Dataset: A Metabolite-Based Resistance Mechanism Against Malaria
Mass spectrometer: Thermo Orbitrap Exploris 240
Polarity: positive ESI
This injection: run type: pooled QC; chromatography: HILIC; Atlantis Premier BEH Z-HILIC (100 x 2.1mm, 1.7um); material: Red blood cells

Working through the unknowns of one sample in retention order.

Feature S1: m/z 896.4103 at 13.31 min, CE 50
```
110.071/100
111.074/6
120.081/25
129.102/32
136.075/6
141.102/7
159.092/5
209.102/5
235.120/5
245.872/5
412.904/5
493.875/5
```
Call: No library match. No confident formula. Fragments with one fitting formula: 141.102 C7H13N2O+, 136.075 C8H10NO+, 129.102 C6H13N2O+, 120.081 C8H10N+, 110.071 C5H8N3+. The spectrum may be mixed.

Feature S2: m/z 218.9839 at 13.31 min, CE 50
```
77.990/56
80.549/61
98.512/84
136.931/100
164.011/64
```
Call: Reads as inorganic or metal-containing ion. This scan alone may not settle the call.

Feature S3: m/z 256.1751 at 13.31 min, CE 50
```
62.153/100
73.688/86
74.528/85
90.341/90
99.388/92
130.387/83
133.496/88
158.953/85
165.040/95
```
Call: Composition C10H26NO6+; not identified further. This ion alone may not settle the call. Much of the strong signal is not assigned to this ion.

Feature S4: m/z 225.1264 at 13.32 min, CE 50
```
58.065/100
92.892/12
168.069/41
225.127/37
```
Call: C8H21N2O3S+; most likely C8H20N2O3S as [M+H]+. No structure assigned.
Peak assignments: m/z 58.065 C3H8N+; m/z 168.069 C5H14NO3S+ loss of C3H7N; m/z 225.127 C8H21N2O3S+ precursor

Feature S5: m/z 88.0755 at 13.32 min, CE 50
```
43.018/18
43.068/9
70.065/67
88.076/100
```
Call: C4H10NO+; most likely C4H9NO as [M+H]+. No structure assigned.
Peak assignments: m/z 43.018 C2H3O+ loss of C2H7N; m/z 70.065 C4H8N+ loss of H2O; m/z 88.076 C4H10NO+ precursor
Possible structures for C4H9NO [M+H]+ (probability): 0.12 2-(1-Aziridinyl)ethanol, OCCN1CC1; 0.03 (1-methylaziridin-2-yl)methanol, CN1CC1CO; 0.85 none of these

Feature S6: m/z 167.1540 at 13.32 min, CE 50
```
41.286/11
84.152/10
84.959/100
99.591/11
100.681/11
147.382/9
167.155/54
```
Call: Reads as inorganic or metal-containing ion. This scan alone may not settle the call. The spectrum may be mixed.

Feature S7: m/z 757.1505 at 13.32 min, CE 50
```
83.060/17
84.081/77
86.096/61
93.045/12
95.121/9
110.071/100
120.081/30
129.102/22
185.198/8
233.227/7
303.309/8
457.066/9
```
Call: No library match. Formula candidates: C23H32F3N4O21+ 0.98. The first would be C23H31F3N4O21 as [M+H]+. Assuming C23H32F3N4O21+: main product ions: 129.102 C6H13N2O+, 110.071 C5H8N3+, 86.096 C5H12N+, 84.081 C5H10N+, 83.060 C4H7N2+. The spectrum may be mixed.

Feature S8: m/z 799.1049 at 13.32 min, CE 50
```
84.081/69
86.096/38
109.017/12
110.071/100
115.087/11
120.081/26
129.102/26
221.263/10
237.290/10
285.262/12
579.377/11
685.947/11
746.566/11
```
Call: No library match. No confident formula. Fragments with one fitting formula: 129.102 C6H13N2O+, 120.081 C8H10N+, 110.071 C5H8N3+, 86.096 C5H12N+, 84.081 C5H10N+. The spectrum may be mixed.

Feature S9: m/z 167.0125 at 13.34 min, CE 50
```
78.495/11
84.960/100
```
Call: Reads as inorganic or metal-containing ion. This scan alone may not settle the call.

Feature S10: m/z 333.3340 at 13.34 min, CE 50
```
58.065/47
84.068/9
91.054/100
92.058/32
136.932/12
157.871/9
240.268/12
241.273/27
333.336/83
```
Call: [M]+ of C23H42N; probably Benzyl-dimethyl-tetradecylammonium, CCCCCCCCCCCCCC[N+](C)(C)Cc1ccccc1 or a near isomer. Likely class: Benzene and substituted derivatives. The selected precursor is its M+1 isotope peak.

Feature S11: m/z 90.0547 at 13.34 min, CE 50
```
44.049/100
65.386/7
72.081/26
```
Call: [M+H]+ of C3H7NO2; best candidate, uncertain: Alanine, CC(N)C(=O)O. Likely class: Carboxylic acids and derivatives.
Peak assignments: m/z 44.049 C2H6N+ loss of CH2O2
Possible structures for C3H7NO2 [M+H]+ (probability): 0.51 Alanine, CC(N)C(=O)O; 0.13 Sarcosine, CNCC(=O)O; 0.36 none of these

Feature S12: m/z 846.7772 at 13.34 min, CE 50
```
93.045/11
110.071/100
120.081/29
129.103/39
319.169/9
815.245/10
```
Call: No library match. No confident formula. Fragments with one fitting formula: 129.103 C6H13N2O+, 120.081 C8H10N+, 110.071 C5H8N3+, 93.045 C5H5N2+. The spectrum may be mixed.

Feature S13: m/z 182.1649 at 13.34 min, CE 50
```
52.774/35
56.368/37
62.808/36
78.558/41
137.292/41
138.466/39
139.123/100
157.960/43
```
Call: Composition C10H20N3+; not identified further. This scan alone may not settle the call. Much of the strong signal is not assigned to this ion.

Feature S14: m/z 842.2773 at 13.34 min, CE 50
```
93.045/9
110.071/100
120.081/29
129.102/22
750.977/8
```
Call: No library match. No confident formula. Fragments with one fitting formula: 129.102 C6H13N2O+, 120.081 C8H10N+, 110.071 C5H8N3+, 93.045 C5H5N2+. The spectrum may be mixed.

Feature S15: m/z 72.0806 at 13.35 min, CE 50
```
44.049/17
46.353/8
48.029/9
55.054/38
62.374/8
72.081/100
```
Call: C4H10N+; most likely C4H9N as [M+H]+. No structure assigned.
Peak assignments: m/z 44.049 C2H6N+ loss of C2H4; m/z 55.054 C4H7+ loss of NH3; m/z 72.081 C4H10N+ precursor
Possible structures for C4H9N [M+H]+ (probability): 0.18 Pyrrolidine, C1CCNC1; 0.82 none of these

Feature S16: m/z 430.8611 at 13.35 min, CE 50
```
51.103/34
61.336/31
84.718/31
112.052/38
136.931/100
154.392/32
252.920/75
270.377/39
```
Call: Reads as inorganic or metal-containing ion. This scan alone may not settle the call.

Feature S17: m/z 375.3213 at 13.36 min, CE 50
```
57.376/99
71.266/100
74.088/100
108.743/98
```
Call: Best ion formula, uncertain: C20H43N2O4+. This scan alone may not settle the call. Much of the strong signal is not assigned to this ion.

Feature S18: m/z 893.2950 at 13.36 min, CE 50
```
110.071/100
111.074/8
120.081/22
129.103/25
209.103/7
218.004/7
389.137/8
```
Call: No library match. No confident formula. Fragments with one fitting formula: 129.103 C6H13N2O+, 120.081 C8H10N+, 110.071 C5H8N3+.

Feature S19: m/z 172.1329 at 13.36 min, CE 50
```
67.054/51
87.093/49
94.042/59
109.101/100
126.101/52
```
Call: Composition C9H18NO2+; not identified further.

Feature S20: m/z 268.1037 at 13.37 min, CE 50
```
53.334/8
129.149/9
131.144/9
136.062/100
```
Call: Composition C10H14N5O4+; not identified further.
Peak assignments: m/z 136.062 C5H6N5+
Possible structures for C10H13N5O4 [M+H]+ (probability): 0.10 2-(hydroxymethyl)-5-(2-imino-1H-purin-9-yl)oxolane-3,4-diol, N=c1nc2c(c[nH]1)ncn2C1OC(CO)C(O)C1O; 0.04 Adenosine, Nc1ncnc2c1ncn2C1OC(CO)C(O)C1O; 0.03 2-(6-aminopurin-9-yl)oxane-3,4,5-triol, Nc1ncnc2c1ncn2C1OCC(O)C(O)C1O; 0.83 none of these

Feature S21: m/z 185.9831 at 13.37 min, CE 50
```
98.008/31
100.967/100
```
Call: Reads as inorganic or metal-containing ion. This scan alone may not settle the call.

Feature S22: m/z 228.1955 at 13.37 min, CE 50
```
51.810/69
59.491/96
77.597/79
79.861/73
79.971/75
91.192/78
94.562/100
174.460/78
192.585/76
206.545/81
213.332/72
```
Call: Composition C13H26NO2+; not identified further. This scan alone may not settle the call. Much of the strong signal is not assigned to this ion.

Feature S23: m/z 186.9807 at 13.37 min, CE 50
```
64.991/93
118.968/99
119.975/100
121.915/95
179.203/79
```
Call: Reads as inorganic or metal-containing ion.

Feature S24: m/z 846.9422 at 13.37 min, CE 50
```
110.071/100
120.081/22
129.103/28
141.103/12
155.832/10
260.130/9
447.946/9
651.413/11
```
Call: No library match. No confident formula. Fragments with one fitting formula: 120.081 C8H10N+, 110.071 C5H8N3+.

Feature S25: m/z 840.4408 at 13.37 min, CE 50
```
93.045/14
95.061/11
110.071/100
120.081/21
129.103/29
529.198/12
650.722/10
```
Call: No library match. No confident formula. Fragments with one fitting formula: 129.103 C6H13N2O+, 120.081 C8H10N+, 110.071 C5H8N3+, 95.061 C5H7N2+, 93.045 C5H5N2+. The spectrum may be mixed.

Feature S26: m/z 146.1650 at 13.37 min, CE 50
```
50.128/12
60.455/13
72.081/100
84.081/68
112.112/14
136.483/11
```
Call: [M+H]+ of C7H19N3; probably spermidine, NCCCCNCCCN or a near isomer. Much of the strong signal is not assigned to this ion.

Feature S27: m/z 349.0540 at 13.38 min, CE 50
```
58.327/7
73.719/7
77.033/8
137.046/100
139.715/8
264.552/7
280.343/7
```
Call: [M+H]+ of C10H13N4O8P; a weak lead is Inosine-5'-monophosphate, O=c1nc[nH]c2c1ncn2C1OC(COP(=O)(O)O)C(O)C1O or something close to it.
Peak assignments: m/z 137.046 C5H5N4O+
Possible structures for C10H13N4O8P [M+H]+ (probability): 0.46 Inosine-5'-monophosphate, O=c1nc[nH]c2c1ncn2C1OC(COP(=O)(O)O)C(O)C1O; 0.05 Inosine 2'-phosphate, O=c1nc[nH]c2c1ncn2C1OC(CO)C(O)C1OP(=O)(O)O; 0.04 inosine 3'-monophosphate, O=P(O)(O)OC1C(CO)OC(n2cnc3c(O)ncnc32)C1O; 0.45 none of these

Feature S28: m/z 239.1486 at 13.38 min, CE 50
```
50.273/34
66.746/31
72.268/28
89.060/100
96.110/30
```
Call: Composition C10H23O6+; not identified further. This scan alone may not settle the call.

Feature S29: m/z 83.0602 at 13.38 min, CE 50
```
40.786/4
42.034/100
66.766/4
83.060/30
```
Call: Composition C4H7N2+; not identified further. This scan alone may not settle the call.
Peak assignments: m/z 42.034 C2H4N+ loss of C2H3N; m/z 83.060 C4H7N2+ precursor
